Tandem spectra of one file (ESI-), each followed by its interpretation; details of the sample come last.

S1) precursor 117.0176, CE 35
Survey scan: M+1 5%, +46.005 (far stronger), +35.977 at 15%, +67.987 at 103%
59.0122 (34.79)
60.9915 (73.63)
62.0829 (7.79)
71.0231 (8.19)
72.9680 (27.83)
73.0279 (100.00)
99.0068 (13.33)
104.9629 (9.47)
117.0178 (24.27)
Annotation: Losses from the precursor: H2O to 99.0068, CO2 to 73.0279. Observed at 6.3 min.

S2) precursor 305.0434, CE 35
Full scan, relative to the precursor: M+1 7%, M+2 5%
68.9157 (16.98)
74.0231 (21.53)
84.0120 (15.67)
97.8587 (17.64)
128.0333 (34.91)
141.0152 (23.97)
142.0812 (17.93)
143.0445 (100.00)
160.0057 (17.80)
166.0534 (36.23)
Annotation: Best ion formula, uncertain: C10H13N2O7S-. This scan alone may not settle the call. Observed at 6.3 min.

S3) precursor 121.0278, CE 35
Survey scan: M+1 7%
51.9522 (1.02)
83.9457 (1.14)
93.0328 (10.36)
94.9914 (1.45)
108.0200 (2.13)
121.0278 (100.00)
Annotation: Losses from the precursor: CO to 93.0328. Low-mass fragments fit 108.0200 C4H2N3O-. Observed at 6.4 min.

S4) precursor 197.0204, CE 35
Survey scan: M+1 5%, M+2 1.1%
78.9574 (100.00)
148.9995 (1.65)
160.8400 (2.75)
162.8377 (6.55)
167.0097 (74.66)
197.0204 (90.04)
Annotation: Reads as inorganic or metal-containing ion. Observed at 6.4 min.

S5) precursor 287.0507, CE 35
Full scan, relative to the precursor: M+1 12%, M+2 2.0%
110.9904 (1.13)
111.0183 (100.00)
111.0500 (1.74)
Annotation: Best ion formula, uncertain: C10H11N2O8-. Observed at 6.4 min.
Possible structures for C10H12N2O8 [M-H]- (probability): Orotidine, O=C(O)c1cc(=O)[nH]c(=O)n1C1OC(CO)C(O)C1O, p=42%; something else, p=58%

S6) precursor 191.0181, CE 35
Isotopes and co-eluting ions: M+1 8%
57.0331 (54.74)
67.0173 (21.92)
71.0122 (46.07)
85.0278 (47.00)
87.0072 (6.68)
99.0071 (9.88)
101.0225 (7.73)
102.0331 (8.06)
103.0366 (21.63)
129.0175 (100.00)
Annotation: The ion is C6H7O7-. Much of the strong signal is not assigned to this ion. Observed at 6.4 min.

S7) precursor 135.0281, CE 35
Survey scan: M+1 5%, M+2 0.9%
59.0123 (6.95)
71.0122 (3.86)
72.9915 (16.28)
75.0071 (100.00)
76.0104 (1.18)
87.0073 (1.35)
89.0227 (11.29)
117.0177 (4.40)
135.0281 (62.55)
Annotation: Losses from the precursor: CH2O2 to 89.0227, C2H4O2 to 75.0071. Observed at 6.5 min.

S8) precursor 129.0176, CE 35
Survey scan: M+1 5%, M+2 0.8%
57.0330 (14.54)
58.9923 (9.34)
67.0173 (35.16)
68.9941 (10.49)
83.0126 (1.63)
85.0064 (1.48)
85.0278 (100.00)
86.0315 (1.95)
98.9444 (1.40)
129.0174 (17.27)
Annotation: Best ion formula, uncertain: C5H5O4-. Observed at 6.6 min.

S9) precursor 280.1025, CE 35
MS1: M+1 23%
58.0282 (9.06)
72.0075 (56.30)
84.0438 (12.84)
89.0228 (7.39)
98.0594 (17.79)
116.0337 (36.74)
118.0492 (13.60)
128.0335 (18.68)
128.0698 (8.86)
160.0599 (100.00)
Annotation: C10H18NO8-; most likely C10H19NO8 as [M-H]-. No structure assigned. Observed at 6.6 min.

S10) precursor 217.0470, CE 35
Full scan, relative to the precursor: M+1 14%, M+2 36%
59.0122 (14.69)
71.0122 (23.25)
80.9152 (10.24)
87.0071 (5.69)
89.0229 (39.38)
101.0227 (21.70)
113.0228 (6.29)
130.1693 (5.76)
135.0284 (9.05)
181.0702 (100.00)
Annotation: Tentatively Mannitol, OCC(O)C(O)C(O)C(O)CO or a related isomer (C6H14O6, [M+Cl]-). Much of the strong signal is not assigned to this ion. Observed at 6.6 min.

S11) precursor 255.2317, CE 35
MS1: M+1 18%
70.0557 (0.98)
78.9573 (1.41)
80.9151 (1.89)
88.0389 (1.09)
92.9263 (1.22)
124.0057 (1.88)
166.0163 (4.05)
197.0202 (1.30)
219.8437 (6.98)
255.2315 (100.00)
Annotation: Best ion formula, uncertain: C16H31O2-. This scan alone may not settle the call. Observed at 6.7 min.

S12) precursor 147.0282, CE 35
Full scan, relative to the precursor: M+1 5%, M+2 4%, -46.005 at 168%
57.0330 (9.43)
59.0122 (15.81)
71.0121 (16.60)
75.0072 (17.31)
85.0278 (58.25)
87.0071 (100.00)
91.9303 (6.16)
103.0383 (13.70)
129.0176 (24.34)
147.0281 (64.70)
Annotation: Losses from the precursor: H2O to 129.0176, CO2 to 103.0383, C2H4O2 to 87.0071. Observed at 6.7 min.

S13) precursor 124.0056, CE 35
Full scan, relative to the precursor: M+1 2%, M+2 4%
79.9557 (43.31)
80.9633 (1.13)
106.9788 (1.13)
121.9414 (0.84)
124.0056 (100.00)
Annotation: Reads as inorganic or metal-containing ion. Observed at 6.8 min.

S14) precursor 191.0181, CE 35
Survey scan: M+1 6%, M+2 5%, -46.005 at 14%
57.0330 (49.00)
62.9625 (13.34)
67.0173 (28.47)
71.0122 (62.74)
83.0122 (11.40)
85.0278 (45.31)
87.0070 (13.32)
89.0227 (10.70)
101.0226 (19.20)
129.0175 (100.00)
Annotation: The ion is C6H7O7-. Much of the strong signal is not assigned to this ion. Observed at 6.9 min.

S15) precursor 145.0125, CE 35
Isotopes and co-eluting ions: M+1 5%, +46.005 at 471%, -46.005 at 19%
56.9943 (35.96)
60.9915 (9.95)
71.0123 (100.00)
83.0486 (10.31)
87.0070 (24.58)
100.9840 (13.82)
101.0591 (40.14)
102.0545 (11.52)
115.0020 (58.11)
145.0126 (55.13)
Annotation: Losses from the precursor: CH2O to 115.0020, C2H2O3 to 71.0123. Observed at 6.9 min.

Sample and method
Organism: Mus musculus
Instrument: Thermo Q Exactive Orbitrap
Study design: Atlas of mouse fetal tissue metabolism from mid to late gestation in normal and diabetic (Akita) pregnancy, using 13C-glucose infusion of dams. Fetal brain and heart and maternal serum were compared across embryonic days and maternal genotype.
Treatment: 13C-glucose infusion of dam for 3 hours
Material: fetal heart
Health: diabetic pregnancy (hyperglycemic)
Time: embryonic day 12
Genotype: Akita diabetic dam
Project: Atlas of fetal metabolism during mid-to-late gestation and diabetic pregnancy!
